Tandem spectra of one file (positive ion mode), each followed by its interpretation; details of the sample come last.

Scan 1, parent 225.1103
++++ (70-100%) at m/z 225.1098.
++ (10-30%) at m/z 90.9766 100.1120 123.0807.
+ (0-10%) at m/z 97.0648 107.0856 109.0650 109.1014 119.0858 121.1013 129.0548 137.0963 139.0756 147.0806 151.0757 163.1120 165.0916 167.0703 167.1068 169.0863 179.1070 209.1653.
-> By mass alone: 129.0548 C6H9O3+, 109.1014 C8H13+, 107.0856 C8H11+, 97.0648 C6H9O+. Eluted at 1.6 min.

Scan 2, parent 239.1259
++++ (70-100%) at m/z 125.0212 [C4H6NaO3+] 239.1253 [precursor].
++ (10-30%) at m/z 89.0597 [C4H9O2+] 97.0648 [C6H9O+] 123.0808 133.0863 [C6H13O3+] 139.0759 [C8H11O2+] 163.0756 181.0849.
+ (0-10%) at m/z 91.8891 93.0699 [C7H9+] 101.0597 [C5H9O2+] 107.0858 [C8H11+] 109.0648 [C7H9O+] 111.0808 [C7H11O+] 113.0597 [C6H9O2+] 115.0754 [C6H11O2+] 121.1013 135.0807 [C9H11O+] 183.0641 [C7H12NaO4+] 195.1228 223.0967.
-> Ion C11H20NaO4+, likely [M+Na]+ of C11H20O4; structure open. Estimated probability 0.77. Eluted at 1.6 min.

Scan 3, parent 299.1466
++++ (70-100%) at m/z 299.1467 [precursor].
++ (10-30%) at m/z 155.0680 [C6H12NaO3+] 211.1310 [C10H20NaO3+].
+ (0-10%) at m/z 69.0701 [C5H9+] 84.0810 89.0599 [C4H9O2+] 91.8883 95.0856 [C7H11+] 114.0915 115.0755 [C6H11O2+] 123.0419 [C5H8NaO2+] 123.0806 133.0861 [C6H13O3+] 133.1015 [C10H13+] 181.0840 [C8H14NaO3+] 190.2459 193.1209 [C10H18NaO2+] 211.1082 253.1412 [C12H22NaO4+] 281.1011 281.1368 [C13H22NaO5+] 283.1749.
-> Best ion formula, uncertain: C13H24NaO6+. A better scan would help confirm this. Estimated probability 0.71. Eluted at 1.6 min.

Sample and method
Organism: Mus musculus
MS platform: Q Exactive
Study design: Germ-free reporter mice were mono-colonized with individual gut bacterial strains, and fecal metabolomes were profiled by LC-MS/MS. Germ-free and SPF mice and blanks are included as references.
Sample: treatment: mono-colonized with Prevotella copri; material: feces
Data set: Mono-Colonized GF Reporter Mice
